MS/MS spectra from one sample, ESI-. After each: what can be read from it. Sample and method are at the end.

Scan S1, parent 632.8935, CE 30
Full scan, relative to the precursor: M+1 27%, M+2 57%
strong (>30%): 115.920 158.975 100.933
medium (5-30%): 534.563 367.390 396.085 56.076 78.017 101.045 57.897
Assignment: Reads as inorganic or metal-containing ion. RT 4.7 min.

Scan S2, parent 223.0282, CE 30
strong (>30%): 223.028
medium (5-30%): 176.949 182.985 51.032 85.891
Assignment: Reads as inorganic or metal-containing ion. RT 4.6 min.

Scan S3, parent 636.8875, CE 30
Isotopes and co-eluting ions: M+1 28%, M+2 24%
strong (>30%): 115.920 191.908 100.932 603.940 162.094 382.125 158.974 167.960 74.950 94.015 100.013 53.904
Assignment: Reads as inorganic or metal-containing ion. RT 4.7 min.

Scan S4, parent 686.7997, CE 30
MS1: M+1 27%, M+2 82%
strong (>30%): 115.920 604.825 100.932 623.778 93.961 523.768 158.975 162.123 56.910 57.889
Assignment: Reads as inorganic or metal-containing ion. RT 4.7 min.

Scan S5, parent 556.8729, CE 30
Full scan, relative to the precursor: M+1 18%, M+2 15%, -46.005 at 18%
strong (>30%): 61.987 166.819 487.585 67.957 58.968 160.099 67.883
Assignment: Reads as inorganic or metal-containing ion. RT 4.7 min.

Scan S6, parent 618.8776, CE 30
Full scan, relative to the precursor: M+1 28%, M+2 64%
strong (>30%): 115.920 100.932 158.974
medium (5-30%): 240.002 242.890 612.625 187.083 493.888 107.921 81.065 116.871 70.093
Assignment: Reads as inorganic or metal-containing ion. RT 4.6 min.

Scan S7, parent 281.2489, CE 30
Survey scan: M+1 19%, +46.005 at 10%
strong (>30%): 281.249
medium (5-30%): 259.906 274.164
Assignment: Best ion formula, uncertain: C18H33O2-. A better scan would help confirm this. RT 4.8 min.

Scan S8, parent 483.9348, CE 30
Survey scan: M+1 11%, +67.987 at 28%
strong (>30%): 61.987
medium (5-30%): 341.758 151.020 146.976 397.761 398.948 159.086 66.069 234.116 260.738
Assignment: Reads as inorganic or metal-containing ion. RT 4.6 min.

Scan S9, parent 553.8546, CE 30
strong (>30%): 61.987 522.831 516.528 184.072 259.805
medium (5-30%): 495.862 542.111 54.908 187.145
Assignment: Reads as inorganic or metal-containing ion. RT 4.6 min.

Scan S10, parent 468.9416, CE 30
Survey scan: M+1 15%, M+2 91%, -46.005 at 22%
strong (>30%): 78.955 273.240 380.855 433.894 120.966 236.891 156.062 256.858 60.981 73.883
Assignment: Reads as inorganic or metal-containing ion. RT 4.7 min.

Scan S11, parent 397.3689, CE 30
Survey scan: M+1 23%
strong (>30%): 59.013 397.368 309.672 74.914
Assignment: Best ion formula, uncertain: C25H49O3-. RT 4.6 min.

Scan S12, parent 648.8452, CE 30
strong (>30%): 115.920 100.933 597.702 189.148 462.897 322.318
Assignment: Reads as inorganic or metal-containing ion. The spectrum may be mixed. RT 4.7 min.

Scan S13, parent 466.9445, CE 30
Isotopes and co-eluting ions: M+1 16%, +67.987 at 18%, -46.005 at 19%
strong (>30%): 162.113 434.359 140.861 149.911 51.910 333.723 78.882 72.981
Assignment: Reads as inorganic or metal-containing ion. RT 4.6 min.

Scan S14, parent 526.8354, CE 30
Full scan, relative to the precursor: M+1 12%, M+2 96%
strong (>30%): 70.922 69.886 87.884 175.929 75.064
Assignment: Reads as inorganic or metal-containing ion. RT 4.7 min.

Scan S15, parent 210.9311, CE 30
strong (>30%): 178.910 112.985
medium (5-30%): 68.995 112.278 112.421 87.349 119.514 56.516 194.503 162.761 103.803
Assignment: Reads as inorganic or metal-containing ion. The spectrum may be mixed. RT 4.7 min.

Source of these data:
MS platform: Thermo Q Exactive HF-X Orbitrap
Sample: run type: pooled QC; method: reversed phase C30, polarity switching; chromatography: Reversed phase; Thermo Accucore C30 (150 x 2.1 mm, 2.6 µm); sample source: Plasma VLDL Fraction; material: Blood (plasma)
Data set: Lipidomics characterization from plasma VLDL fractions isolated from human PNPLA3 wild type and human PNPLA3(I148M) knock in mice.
